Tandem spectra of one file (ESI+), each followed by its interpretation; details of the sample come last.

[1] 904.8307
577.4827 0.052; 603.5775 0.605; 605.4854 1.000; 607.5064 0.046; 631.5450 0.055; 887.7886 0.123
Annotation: Tentative composition C57H110NO6+. This scan alone may not settle the call. Some main peaks are unassigned, so the spectrum may be mixed. It comes off at 1714 s.

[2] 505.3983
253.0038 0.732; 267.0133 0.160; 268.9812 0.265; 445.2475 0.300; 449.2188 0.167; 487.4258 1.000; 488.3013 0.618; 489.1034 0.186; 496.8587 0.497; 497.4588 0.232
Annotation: Tentative composition C30H53N2O4+. This scan alone may not settle the call. Some main peaks are unassigned, so the spectrum may be mixed. It comes off at 1678 s.

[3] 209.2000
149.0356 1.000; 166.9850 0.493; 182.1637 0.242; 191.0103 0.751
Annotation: Tentative composition C13H25N2+. This scan alone may not settle the call. Some main peaks are unassigned, so the spectrum may be mixed. It comes off at 1675 s.

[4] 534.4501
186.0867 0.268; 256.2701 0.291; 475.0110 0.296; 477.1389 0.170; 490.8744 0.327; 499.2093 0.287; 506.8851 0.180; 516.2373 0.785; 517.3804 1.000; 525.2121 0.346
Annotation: Tentative composition C33H60NO4+. This scan alone may not settle the call. Some main peaks are unassigned, so the spectrum may be mixed. It comes off at 1711 s.

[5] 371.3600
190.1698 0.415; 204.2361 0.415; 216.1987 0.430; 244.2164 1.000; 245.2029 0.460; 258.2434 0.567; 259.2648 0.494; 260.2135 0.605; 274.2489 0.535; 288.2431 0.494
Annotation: Unassigned. It comes off at 1701 s.

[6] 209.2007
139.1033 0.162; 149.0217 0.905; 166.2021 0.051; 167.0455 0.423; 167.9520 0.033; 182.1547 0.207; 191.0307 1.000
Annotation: Tentative composition C13H25N2+. This scan alone may not settle the call. Some main peaks are unassigned, so the spectrum may be mixed. It comes off at 1731 s.

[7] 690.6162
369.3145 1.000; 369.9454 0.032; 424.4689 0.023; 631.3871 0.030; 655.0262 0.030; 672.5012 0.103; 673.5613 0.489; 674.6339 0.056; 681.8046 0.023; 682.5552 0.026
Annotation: Probably CE 20:4, C47H76O2, as [M+NH4]+. This scan alone may not settle the call. It comes off at 1689 s.
Peak assignments: 369.3145 C26H41O+

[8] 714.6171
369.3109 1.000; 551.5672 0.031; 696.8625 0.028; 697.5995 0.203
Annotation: Tentative composition C49H80NO2+. This scan alone may not settle the call. Some main peaks are unassigned, so the spectrum may be mixed. It comes off at 1669 s.

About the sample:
Mass spectrometer: LTQ Velos ETD
Run type: pooled QC
Method: LC-MS/MS lipidomics, positive mode
Data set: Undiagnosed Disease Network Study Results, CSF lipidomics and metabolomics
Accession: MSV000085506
